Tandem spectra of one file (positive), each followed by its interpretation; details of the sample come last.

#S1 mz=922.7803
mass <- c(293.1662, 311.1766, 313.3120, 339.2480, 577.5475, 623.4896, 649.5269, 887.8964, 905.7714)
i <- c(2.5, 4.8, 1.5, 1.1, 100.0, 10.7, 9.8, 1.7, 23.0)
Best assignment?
Best ion formula, uncertain: C59H104NO6+. Elutes at 70.5 min.

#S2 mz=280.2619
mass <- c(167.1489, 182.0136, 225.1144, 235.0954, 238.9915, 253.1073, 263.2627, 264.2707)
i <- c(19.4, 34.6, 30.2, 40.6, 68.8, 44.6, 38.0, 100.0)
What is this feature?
Best ion formula, uncertain: C18H34NO+. Some main peaks are unassigned, so the spectrum may be mixed. Elutes at 70.6 min.

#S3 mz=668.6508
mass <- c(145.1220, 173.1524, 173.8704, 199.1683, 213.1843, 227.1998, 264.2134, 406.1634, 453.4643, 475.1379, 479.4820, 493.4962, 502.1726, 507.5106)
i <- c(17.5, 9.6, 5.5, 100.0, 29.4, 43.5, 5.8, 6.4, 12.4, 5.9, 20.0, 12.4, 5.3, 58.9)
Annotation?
Best ion formula, uncertain: C42H86NO4+. Elutes at 70.7 min.
Annotated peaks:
- 145.1220: C8H17O2+
- 173.1524: C10H21O2+
- 199.1683: C12H23O2+
- 213.1843: C13H25O2+
- 227.1998: C14H27O2+
- 453.4643: C30H61O2+
- 479.4820: C32H63O2+
- 493.4962: C33H65O2+
- 507.5106: C34H67O2+

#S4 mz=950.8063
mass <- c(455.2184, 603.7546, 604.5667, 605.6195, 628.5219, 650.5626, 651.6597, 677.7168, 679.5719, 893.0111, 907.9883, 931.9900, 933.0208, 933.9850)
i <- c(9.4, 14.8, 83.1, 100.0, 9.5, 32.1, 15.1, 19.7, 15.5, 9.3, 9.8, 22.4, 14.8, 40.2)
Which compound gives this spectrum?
Best ion formula, uncertain: C61H106NO6+. The selected precursor is its M+2 isotope peak. Elutes at 70.4 min.

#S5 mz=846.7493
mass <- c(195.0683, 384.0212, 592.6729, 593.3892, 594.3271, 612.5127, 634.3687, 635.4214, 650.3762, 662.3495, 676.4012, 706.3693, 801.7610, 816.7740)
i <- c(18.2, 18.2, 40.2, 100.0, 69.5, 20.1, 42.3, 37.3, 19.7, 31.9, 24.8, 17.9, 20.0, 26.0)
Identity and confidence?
Best ion formula, uncertain: C53H100NO6+. Elutes at 70.0 min.

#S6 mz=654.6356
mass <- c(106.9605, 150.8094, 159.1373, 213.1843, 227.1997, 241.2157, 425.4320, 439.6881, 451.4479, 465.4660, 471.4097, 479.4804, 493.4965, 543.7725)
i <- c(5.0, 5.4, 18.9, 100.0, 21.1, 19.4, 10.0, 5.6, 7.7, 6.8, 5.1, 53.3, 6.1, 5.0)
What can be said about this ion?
Best ion formula, uncertain: C41H84NO4+. Elutes at 70.1 min.
Annotated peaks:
- 159.1373: C9H19O2+
- 213.1843: C13H25O2+
- 227.1997: C14H27O2+
- 241.2157: C15H29O2+
- 451.4479: C30H59O2+
- 465.4660: C31H61O2+
- 479.4804: C32H63O2+
- 493.4965: C33H65O2+

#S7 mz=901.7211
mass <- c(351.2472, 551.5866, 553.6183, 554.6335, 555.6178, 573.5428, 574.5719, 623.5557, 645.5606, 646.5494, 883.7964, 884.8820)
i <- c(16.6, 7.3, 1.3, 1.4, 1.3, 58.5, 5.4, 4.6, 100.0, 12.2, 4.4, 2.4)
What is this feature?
Best ion formula, uncertain: C57H98NaO6+. Elutes at 70.4 min.
Annotated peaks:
- 573.5428: C35H73O5+
- 623.5557: C37H76NaO5+
- 645.5606: C45H73O2+

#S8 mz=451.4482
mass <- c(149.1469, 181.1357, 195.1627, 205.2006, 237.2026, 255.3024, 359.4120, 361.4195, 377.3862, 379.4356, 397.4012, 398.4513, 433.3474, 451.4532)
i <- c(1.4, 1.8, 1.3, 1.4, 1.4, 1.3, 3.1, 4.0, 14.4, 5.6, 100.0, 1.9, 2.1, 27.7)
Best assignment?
Tentative formulas, best first: C30H59O2+ (score 0.16, explains 27%). Elutes at 70.0 min.

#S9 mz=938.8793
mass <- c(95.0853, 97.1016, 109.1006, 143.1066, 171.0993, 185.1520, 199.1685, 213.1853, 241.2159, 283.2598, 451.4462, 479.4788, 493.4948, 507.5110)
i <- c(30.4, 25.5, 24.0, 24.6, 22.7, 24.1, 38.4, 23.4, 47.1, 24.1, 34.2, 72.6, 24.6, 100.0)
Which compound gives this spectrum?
Low-mass fragments fit 143.1066 C8H15O2+, 109.1006 C8H13+, 97.1016 C7H13+, 95.0853 C7H11+. Elutes at 70.2 min.

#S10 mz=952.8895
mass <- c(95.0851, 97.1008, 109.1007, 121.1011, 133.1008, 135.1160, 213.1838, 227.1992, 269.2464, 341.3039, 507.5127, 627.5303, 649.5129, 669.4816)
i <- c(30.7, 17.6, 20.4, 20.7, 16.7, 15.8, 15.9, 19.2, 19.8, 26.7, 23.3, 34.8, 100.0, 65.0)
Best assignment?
Low-mass fragments fit 135.1160 C10H15+, 133.1008 C10H13+, 121.1011 C9H13+, 109.1007 C8H13+, 97.1008 C7H13+, 95.0851 C7H11+. Elutes at 70.7 min.

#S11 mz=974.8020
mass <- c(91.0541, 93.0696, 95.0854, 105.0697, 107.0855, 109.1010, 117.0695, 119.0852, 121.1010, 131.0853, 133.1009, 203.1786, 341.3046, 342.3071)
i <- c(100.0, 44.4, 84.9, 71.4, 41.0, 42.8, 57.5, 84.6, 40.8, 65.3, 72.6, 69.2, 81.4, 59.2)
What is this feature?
The ion is C63H106NO6+. Likely class: Glycerolipids. The selected precursor is its M+2 isotope peak. Elutes at 70.3 min.

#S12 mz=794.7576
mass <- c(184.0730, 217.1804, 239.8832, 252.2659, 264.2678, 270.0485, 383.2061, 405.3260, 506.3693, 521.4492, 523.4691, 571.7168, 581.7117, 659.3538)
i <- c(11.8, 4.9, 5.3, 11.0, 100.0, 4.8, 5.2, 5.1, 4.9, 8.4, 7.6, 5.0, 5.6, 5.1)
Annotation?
Best ion formula, uncertain: C50H100NO5+. Elutes at 70.1 min.
Annotated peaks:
- 184.0730: C9H12O4+•
- 217.1804: C12H25O3+
- 264.2678: C18H34N+
- 523.4691: C33H63O4+

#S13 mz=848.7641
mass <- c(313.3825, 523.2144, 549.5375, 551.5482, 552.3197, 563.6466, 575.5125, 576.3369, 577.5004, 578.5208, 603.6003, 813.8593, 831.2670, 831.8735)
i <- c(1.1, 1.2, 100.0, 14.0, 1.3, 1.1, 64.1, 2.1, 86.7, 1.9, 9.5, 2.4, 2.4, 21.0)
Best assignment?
The ion is C53H102NO6+. This scan alone may not settle the call. Elutes at 70.7 min.

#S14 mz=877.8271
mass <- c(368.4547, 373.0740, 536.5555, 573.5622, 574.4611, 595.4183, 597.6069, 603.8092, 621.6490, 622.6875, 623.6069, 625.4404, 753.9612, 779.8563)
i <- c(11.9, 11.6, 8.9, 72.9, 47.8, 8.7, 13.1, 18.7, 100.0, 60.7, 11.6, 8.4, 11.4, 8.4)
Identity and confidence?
Best ion formula, uncertain: C55H109N2O5+. Another ion of the same compound would help confirm this. Elutes at 70.5 min.

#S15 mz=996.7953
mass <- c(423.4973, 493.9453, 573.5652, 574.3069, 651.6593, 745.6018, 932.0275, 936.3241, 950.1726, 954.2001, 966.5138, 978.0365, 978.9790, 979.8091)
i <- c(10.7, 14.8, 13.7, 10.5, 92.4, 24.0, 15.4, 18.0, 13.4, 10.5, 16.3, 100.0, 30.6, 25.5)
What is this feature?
Best ion formula, uncertain: C65H106NO6+. Elutes at 70.2 min.

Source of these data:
Organism or sample type: Mus musculus
Acquired on: LTQ Orbitrap Velos
Preparation in this study: MPLEx chloroform/methanol extraction of homogenized cortex, lipid phase analysed by reversed-phase LC-MS/MS (C18 HSS T3 150 mm column), positive mode, LTQ Orbitrap Velos.
Time: 1 days
Extract: MPLEx chloroform/methanol, lipid phase
Material: brain cortex
Strain: C57BL/6J
Method: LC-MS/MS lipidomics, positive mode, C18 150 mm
Treatment: West Nile virus E218A mutant
Data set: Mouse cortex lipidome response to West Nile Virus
